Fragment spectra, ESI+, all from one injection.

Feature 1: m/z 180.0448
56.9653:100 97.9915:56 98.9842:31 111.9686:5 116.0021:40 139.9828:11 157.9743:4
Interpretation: Likely calcium adduct ion: CaC6H10N3O+. tR 0.1 min.

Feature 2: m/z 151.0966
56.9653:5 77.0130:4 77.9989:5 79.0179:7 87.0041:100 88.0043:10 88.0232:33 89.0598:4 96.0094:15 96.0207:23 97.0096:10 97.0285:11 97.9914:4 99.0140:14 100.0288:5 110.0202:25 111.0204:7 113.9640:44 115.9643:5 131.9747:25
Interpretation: Tentative composition C6H15O4+. Much of the strong signal is not assigned to this ion. tR 0.1 min.

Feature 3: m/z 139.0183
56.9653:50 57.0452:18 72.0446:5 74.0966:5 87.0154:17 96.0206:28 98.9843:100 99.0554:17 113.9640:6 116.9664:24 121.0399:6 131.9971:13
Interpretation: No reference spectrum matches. Formula: undetermined. Small ions: 57.0452 C2H5N2+. tR 0.1 min.

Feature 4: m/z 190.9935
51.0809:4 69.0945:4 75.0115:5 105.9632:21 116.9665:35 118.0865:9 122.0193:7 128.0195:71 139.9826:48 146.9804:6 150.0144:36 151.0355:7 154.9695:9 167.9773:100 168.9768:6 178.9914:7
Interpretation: Reads as inorganic or metal-containing ion. tR 0.1 min.

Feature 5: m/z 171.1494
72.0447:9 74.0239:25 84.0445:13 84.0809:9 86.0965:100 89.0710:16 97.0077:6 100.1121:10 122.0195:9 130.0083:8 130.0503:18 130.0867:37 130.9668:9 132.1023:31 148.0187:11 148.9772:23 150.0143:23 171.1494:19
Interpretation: Tentative composition C9H19N2O+. The call may need more than this one scan. Much of the strong signal is not assigned to this ion. tR 0.2 min.

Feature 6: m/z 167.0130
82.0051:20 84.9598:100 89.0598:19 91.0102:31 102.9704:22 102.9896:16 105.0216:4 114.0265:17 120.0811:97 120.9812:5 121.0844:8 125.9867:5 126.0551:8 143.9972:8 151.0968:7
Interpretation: Likely calcium adduct ion: CaC5H7N2O2+. This scan alone may not settle the call. tR 0.2 min.

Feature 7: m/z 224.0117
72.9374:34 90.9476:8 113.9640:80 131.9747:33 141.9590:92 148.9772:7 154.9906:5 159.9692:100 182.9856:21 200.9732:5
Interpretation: Reads as inorganic or metal-containing ion. tR 0.2 min.

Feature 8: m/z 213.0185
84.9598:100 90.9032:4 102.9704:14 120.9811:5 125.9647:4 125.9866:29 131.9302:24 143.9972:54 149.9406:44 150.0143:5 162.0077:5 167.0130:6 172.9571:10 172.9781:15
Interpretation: Reads as inorganic or metal-containing ion. tR 0.3 min.

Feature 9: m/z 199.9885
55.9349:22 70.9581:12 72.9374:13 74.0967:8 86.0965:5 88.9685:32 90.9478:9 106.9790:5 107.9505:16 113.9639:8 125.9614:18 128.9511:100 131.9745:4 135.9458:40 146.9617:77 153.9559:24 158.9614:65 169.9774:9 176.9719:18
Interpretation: Reads as inorganic or metal-containing ion. tR 0.3 min.

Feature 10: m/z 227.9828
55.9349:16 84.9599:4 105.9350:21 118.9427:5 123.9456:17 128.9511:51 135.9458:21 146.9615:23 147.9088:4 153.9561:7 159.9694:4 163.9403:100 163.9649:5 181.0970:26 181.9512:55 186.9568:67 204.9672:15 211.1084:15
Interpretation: Reads as inorganic or metal-containing ion. tR 0.3 min.

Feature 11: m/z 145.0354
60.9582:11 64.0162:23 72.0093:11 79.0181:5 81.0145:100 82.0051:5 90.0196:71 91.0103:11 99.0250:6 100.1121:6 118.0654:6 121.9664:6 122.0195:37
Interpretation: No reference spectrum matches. Formula: undetermined. tR 0.3 min.

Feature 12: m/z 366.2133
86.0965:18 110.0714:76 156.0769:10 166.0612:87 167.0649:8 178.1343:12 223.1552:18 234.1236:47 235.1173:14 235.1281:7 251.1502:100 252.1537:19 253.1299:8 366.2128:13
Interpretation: Tentatively CC(C)CC(N)C(=O)NC(Cc1cnc[nH]1)C(=O)N1CCCC1C(=O)O or a related isomer (C17H27N5O4, [M+H]+). tR 0.7 min.
Ranked candidates for C17H27N5O4 [M+H]+: CC(C)CC(N)C(=O)NC(Cc1cnc[nH]1)C(=O)N1CCCC1C(=O)O 0.39 | CCC(C)C(N)C(=O)NC(Cc1cnc[nH]1)C(=O)N1CCCC1C(=O)O 0.17 | other 0.44
Peaks: 86.0965: C5H12N+ | 110.0714: C5H8N3+ | 156.0769: C6H10N3O2+ | 166.0612: C7H8N3O2+ | 178.1343: C10H16N3+ | 223.1552: C11H19N4O+ | 234.1236: C12H16N3O2+ | 251.1502: C12H19N4O2+ | 253.1299: C11H17N4O3+ | 366.2128: precursor

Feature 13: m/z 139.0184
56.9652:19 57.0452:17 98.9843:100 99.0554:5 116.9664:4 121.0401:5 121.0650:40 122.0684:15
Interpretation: Reads as inorganic or metal-containing ion. This scan alone may not settle the call. tR 0.7 min.

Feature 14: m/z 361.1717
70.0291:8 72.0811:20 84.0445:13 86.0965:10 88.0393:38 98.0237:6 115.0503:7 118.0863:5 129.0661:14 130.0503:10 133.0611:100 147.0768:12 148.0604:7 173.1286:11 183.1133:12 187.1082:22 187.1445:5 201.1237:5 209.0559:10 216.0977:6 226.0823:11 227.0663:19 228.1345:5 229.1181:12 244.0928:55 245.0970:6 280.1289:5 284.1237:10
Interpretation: Likely Asp-Gln-Val, CC(C)C(NC(=O)C(CCC(N)=O)NC(=O)C(N)CC(=O)O)C(=O)O or a close isomer (C14H24N4O7, [M+H]+). tR 0.8 min.
Ranked candidates for C14H24N4O7 [M+H]+: Asp-Gln-Val, CC(C)C(NC(=O)C(CCC(N)=O)NC(=O)C(N)CC(=O)O)C(=O)O 0.71 | other 0.29
Peaks: 70.0291: C3H4NO+ | 72.0811: C4H10N+ | 84.0445: C4H6NO+ | 86.0965: C5H12N+ | 88.0393: C3H6NO2+ | 98.0237: C4H4NO2+ | 115.0503: C4H7N2O2+ | 118.0863: C5H12NO2+ | 129.0661: C5H9N2O2+ | 130.0503: C5H8NO3+ | 133.0611: C4H9N2O3+ | 147.0768: C5H11N2O3+ | 148.0604: C5H10NO4+ | 173.1286: C8H17N2O2+ | 183.1133: C9H15N2O2+ | 187.1082: C8H15N2O3+ | 187.1445: C9H19N2O2+ | 201.1237: C9H17N2O3+ | 216.0977: C8H14N3O4+ | 226.0823: C9H12N3O4+ | 227.0663: C9H11N2O5+ | 228.1345: C10H18N3O3+ | 229.1181: C10H17N2O4+ | 244.0928: C9H14N3O5+ | 280.1289: C13H18N3O4+ (loss of CH7NO3) | 284.1237: C12H18N3O5+ (loss of C2H7NO2)

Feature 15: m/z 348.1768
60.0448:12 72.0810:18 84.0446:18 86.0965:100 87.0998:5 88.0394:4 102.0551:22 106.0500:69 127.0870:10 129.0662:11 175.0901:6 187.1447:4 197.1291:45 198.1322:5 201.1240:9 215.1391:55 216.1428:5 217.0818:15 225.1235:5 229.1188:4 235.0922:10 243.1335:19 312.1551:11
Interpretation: Tentatively Glu-Leu-Ser, CC(C)CC(NC(=O)C(N)CCC(=O)O)C(=O)NC(CO)C(=O)O or a related isomer (C14H25N3O7, [M+H]+). Class: Polypeptides. tR 0.9 min.
Ranked candidates for C14H25N3O7 [M+H]+: Glu-Leu-Ser, CC(C)CC(NC(=O)C(N)CCC(=O)O)C(=O)NC(CO)C(=O)O 0.05 | Leu-Glu-Ser, CC(C)CC(N)C(=O)NC(CCC(=O)O)C(=O)NC(CO)C(=O)O 0.04 | Ile-Glu-Ser, CCC(C)C(N)C(=O)NC(CCC(=O)O)C(=O)NC(CO)C(=O)O 0.04 | other 0.87
Peaks: 60.0448: C2H6NO+ | 72.0810: C4H10N+ | 84.0446: C4H6NO+ | 86.0965: C5H12N+ | 88.0394: C3H6NO2+ | 102.0551: C4H8NO2+ | 106.0500: C3H8NO3+ | 127.0870: C6H11N2O+ | 129.0662: C5H9N2O2+ | 187.1447: C9H19N2O2+ | 197.1291: C10H17N2O2+ | 201.1240: C9H17N2O3+ | 215.1391: C10H19N2O3+ | 217.0818: C8H13N2O5+ | 225.1235: C11H17N2O3+ | 229.1188: C10H17N2O4+ | 235.0922: C8H15N2O6+ | 243.1335: C11H19N2O4+ | 312.1551: C14H22N3O5+ (loss of 2 H2O)

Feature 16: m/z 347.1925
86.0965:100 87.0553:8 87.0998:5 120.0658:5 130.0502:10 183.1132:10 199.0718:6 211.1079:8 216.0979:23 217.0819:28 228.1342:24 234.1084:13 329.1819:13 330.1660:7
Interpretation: Tentatively Ile-Asn-Thr, CCC(C)C(N)C(=O)NC(CC(N)=O)C(=O)NC(C(=O)O)C(C)O or a related isomer (C14H26N4O6, [M+H]+). tR 0.9 min.
Ranked candidates for C14H26N4O6 [M+H]+: Ile-Asn-Thr, CCC(C)C(N)C(=O)NC(CC(N)=O)C(=O)NC(C(=O)O)C(C)O 0.42 | Leu-Asn-Thr, CC(C)CC(N)C(=O)NC(CC(N)=O)C(=O)NC(C(=O)O)C(C)O 0.07 | other 0.51
Peaks: 86.0965: C5H12N+ | 87.0553: C3H7N2O+ | 120.0658: C4H10NO3+ | 130.0502: C5H8NO3+ | 183.1132: C9H15N2O2+ | 199.0718: C8H11N2O4+ | 211.1079: C10H15N2O3+ | 216.0979: C8H14N3O4+ | 217.0819: C8H13N2O5+ | 228.1342: C10H18N3O3+ | 234.1084: C8H16N3O5+ | 329.1819: C14H25N4O5+ (loss of H2O) | 330.1660: C14H24N3O6+ (loss of NH3)

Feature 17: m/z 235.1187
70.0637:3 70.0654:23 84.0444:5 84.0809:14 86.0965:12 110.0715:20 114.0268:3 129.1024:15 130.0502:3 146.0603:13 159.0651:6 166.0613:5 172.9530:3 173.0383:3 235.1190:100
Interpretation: Tentative composition C11H15N4O2+. The call may need more than this one scan. tR 0.9 min.
Ranked candidates: Cyclo(his-pro), O=C1C(Cc2cnc[nH]2)N=C(O)C2CCCN12 as [M+H]+ 0.48 | Pro-His, O=C(O)C(Cc1cnc[nH]1)NC(=O)C1CCCN1 as [M+H-H2O]+ 0.03 | other 0.49
Peaks: 70.0654: C4H8N+ | 84.0444: C4H6NO+ | 84.0809: C5H10N+ | 86.0965: C5H12N+ | 110.0715: C5H8N3+ | 146.0603: C9H8NO+ (loss of C2H7N3O) | 166.0613: C7H8N3O2+ (loss of C4H7N) | 235.1190: precursor

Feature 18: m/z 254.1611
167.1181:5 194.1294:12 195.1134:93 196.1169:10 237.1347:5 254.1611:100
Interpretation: Tentatively Verpacamide A, NC(N)=NCCCC1NC(=O)C2CCCN2C1=O or a related isomer (C11H19N5O2, [M+H]+). tR 0.9 min.
Ranked candidates for C11H19N5O2 [M+H]+: Verpacamide A, NC(N)=NCCCC1NC(=O)C2CCCN2C1=O 0.60 | other 0.40
Peaks: 167.1181: C9H15N2O+ (loss of C2H5N3O) | 194.1294: C10H16N3O+ (loss of CH4N2O) | 195.1134: C10H15N2O2+ (loss of CH5N3) | 237.1347: C11H17N4O2+ (loss of NH3) | 254.1611: precursor

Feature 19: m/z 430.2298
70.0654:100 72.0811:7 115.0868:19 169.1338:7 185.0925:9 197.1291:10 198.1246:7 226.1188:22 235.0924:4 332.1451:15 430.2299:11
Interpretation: C18H32N5O7+; most likely C18H31N5O7 as [M+H]+. No structure assigned. tR 1.0 min.
Peaks: 70.0654: C4H8N+ | 72.0811: C4H10N+ | 115.0868: C5H11N2O+ | 169.1338: C9H17N2O+ | 185.0925: C8H13N2O3+ | 197.1291: C10H17N2O2+ | 198.1246: C9H16N3O2+ | 226.1188: C10H16N3O3+ | 235.0924: C8H15N2O6+ | 332.1451: C13H22N3O7+ (loss of C5H10N2) | 430.2299: precursor

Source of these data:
Organism: Staphylococcus aureus
Mass spectrometer: Q Exactive
Preparation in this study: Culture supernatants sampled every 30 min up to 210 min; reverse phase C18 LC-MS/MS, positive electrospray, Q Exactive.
Material: culture supernatant
Method: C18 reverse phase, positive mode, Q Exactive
Time: 150 min
Medium: cation-adjusted Mueller-Hinton broth
Dataset: U01 ReDU-MS2 Staphylococcus Aureus USA300 Orbitrap Tandem MS
